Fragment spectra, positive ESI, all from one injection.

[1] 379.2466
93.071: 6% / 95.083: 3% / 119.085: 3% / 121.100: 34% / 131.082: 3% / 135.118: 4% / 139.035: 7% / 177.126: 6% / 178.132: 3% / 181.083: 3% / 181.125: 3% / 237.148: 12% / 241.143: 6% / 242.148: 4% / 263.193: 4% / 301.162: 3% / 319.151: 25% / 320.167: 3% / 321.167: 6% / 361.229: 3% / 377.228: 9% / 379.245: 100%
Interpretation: Ion formula probably C22H35O5+. This spectrum alone may not be enough to confirm it. RT 3.1 min.

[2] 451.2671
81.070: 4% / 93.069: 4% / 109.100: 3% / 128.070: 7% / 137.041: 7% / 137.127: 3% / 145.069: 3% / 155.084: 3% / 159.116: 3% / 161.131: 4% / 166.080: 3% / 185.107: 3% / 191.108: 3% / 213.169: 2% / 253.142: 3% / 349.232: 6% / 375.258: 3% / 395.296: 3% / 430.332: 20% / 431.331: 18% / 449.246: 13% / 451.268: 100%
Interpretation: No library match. No confident formula. Low-mass fragments fit 159.116 C12H15+, 128.070 C6H10NO2+, 93.069 C7H9+. RT 3.0 min.

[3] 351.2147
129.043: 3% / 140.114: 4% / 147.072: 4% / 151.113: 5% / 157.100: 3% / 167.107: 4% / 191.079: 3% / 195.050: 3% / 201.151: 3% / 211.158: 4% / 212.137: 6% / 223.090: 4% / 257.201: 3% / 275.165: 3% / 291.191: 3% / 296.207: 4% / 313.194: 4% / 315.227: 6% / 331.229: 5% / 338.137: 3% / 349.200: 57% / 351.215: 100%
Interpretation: Ion formula probably C18H32NaO5+. Another ion of the same compound would help confirm this. RT 3.0 min.

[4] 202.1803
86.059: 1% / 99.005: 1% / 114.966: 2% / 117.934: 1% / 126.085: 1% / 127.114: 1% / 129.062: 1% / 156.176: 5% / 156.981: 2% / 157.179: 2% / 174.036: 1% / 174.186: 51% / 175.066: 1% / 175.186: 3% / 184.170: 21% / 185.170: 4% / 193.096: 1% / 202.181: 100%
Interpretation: Ion formula C11H24NO2+; adduct and structure open. A better scan would help confirm this. RT 3.2 min.

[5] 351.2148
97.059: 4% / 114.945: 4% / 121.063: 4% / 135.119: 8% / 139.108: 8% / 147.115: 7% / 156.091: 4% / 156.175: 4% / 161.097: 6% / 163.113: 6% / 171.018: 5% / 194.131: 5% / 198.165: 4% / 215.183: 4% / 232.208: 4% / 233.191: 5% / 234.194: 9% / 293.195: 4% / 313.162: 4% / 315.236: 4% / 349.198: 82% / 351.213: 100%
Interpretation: Ion formula probably C18H32NaO5+. Another ion of the same compound would help confirm this. RT 3.1 min.

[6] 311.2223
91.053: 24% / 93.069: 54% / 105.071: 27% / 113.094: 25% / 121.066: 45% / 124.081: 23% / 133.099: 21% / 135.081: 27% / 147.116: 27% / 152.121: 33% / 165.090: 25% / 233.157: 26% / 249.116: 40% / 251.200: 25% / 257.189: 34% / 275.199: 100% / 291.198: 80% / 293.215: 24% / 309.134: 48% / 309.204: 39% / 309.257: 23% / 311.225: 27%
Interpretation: Ion C18H31O4+, likely [M+H]+ of C18H30O4; structure open. RT 3.1 min.

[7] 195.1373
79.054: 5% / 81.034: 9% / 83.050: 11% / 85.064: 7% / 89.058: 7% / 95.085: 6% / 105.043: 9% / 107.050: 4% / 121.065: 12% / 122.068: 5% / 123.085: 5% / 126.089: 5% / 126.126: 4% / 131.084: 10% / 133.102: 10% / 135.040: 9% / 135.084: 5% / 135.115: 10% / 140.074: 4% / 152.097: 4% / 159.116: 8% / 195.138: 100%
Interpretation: Ion formula probably C12H19O2+. A better scan would help confirm this. RT 3.1 min.

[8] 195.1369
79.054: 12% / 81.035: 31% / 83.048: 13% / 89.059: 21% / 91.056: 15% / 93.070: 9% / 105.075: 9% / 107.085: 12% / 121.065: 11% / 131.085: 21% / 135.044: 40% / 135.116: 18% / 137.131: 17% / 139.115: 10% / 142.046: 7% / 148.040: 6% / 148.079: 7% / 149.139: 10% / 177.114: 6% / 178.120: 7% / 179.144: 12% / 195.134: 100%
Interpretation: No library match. No confident formula. Mass differences fit C2H4O2 to 135.116. Low-mass fragments fit 121.065 C8H9O+, 107.085 C8H11+, 93.070 C7H9+, 89.059 C4H9O2+, 79.054 C6H7+. Often a marker: 89.059 (polyethylene glycol unit); isomers are possible. RT 3.1 min.

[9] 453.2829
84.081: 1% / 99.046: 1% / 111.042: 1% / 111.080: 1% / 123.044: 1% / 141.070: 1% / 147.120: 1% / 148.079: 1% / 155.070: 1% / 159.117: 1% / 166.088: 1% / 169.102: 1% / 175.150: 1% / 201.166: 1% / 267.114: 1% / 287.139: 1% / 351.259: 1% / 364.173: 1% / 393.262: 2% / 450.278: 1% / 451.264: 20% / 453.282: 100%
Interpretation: Ion formula C23H42NaO7+; adduct and structure open. A better scan would help confirm this. RT 3.0 min.

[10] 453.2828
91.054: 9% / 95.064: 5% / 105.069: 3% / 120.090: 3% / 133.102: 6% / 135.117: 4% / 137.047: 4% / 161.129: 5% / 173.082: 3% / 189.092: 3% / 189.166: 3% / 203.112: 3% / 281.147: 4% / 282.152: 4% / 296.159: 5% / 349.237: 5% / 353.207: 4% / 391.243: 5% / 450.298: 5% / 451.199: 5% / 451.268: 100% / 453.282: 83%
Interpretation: Ion formula C23H42NaO7+; adduct and structure open. A better scan would help confirm this. RT 3.1 min.

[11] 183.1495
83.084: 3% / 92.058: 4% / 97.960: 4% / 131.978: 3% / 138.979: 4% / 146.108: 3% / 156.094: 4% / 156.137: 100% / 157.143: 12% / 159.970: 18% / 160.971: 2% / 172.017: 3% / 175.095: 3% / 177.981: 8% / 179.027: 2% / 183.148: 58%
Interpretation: Ion C10H19N2O+, likely [M+H]+ of C10H18N2O; structure open. A better scan would help confirm this. RT 3.0 min.
Peak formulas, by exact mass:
- 156.137 C9H18NO+
- 183.148 C10H19N2O+ precursor

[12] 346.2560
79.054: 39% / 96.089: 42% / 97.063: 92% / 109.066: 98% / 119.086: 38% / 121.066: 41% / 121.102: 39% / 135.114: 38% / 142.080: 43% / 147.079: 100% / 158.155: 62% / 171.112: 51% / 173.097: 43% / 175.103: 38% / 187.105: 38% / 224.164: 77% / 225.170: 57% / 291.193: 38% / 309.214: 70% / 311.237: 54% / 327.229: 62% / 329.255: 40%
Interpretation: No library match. No confident formula. Low-mass fragments fit 119.086 C9H11+, 79.054 C6H7+. RT 3.1 min.

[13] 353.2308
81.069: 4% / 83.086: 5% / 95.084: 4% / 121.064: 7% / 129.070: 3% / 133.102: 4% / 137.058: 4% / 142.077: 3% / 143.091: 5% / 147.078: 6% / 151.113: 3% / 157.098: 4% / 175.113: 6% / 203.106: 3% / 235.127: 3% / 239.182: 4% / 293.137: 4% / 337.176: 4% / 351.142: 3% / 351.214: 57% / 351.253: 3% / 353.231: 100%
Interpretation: Ion formula probably C20H33O5+. A better scan would help confirm this. RT 3.0 min.

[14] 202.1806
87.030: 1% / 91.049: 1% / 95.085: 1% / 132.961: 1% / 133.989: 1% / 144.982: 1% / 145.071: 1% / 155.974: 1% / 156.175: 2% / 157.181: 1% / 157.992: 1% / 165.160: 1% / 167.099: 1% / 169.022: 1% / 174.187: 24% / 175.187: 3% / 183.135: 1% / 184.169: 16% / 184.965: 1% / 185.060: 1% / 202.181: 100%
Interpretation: Ion formula C11H24NO2+; adduct and structure open. A better scan would help confirm this. RT 3.1 min.

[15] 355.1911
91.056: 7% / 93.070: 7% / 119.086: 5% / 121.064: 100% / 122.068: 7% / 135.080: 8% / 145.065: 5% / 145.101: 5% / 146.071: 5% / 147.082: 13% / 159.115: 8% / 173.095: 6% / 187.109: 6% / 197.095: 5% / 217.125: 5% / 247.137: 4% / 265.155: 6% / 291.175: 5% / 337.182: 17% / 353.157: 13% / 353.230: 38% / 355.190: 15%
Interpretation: Ion formula probably C22H27O4+. RT 3.1 min.
Peak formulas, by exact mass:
- 93.070 C7H9+
- 119.086 C9H11+
- 121.064 C8H9O+
- 135.080 C9H11O+
- 145.065 C10H9O+
- 145.101 C11H13+
- 173.095 C12H13O+
- 291.175 C21H23O+
- 355.190 C22H27O4+ precursor

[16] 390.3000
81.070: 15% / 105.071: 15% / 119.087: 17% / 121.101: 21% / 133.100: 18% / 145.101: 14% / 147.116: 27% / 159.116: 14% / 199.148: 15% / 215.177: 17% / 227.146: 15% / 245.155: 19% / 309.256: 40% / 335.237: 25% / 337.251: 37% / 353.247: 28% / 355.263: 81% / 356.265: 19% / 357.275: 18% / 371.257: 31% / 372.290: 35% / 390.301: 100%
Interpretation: Ion formula C24H40NO3+; adduct and structure open. RT 3.1 min.

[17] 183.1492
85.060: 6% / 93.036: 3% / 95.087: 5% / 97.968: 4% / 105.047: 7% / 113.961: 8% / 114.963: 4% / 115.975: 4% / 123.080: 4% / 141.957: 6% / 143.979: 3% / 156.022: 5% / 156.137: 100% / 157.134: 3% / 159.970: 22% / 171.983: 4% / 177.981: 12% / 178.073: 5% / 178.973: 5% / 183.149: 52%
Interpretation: Ion C10H19N2O+, likely [M+H]+ of C10H18N2O; structure open. A better scan would help confirm this. RT 3.0 min.
Peak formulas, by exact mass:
- 156.137 C9H18NO+
- 183.149 C10H19N2O+ precursor

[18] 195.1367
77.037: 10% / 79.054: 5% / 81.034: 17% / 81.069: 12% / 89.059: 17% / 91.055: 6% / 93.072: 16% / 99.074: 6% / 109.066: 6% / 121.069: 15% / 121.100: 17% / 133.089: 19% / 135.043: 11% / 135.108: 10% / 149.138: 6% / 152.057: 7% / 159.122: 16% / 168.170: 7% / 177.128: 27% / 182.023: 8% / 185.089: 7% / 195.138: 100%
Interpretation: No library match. No confident formula. Low-mass fragments fit 81.034 C5H5O+, 79.054 C6H7+. RT 3.0 min.

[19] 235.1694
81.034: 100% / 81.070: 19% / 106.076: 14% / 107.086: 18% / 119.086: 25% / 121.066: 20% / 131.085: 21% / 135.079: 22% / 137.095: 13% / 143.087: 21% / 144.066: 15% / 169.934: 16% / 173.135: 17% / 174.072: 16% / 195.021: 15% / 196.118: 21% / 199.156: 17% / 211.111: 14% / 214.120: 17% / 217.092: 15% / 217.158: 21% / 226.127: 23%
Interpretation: Ion C15H23O2+, likely [M+H]+ of C15H22O2; structure open. Much of the strong signal is not assigned to this ion. RT 3.1 min.

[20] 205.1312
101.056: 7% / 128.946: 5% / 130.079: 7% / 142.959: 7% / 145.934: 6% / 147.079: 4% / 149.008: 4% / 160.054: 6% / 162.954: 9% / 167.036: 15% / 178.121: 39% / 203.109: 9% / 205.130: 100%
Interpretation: Ion formula probably C10H18N2NaO+. A better scan would help confirm this. RT 3.0 min.

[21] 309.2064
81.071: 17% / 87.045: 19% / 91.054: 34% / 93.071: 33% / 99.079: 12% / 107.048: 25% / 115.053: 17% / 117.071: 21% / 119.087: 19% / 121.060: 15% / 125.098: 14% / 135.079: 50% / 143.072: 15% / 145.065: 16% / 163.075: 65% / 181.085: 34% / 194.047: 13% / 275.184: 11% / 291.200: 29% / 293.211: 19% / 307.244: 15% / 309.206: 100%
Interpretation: Ion formula C18H29O4+; adduct and structure open. RT 3.1 min.

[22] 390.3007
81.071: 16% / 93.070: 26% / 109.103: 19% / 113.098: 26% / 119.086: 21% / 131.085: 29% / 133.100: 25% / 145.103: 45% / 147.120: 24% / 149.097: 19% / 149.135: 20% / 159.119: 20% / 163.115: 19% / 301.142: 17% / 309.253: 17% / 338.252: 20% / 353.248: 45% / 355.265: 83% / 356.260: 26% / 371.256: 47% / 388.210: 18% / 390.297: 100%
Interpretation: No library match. No confident formula. Low-mass fragments fit 119.086 C9H11+, 93.070 C7H9+. RT 3.1 min.

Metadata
Species: Homo sapiens
MS platform: maXis
Study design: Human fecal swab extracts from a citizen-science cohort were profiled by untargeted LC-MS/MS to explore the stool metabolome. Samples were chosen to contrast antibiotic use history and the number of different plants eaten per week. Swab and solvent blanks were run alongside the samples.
Sample metadata: material: feces (swab extract); extract: 90% ethanol
Project: AMG 500 09202016
Keywords: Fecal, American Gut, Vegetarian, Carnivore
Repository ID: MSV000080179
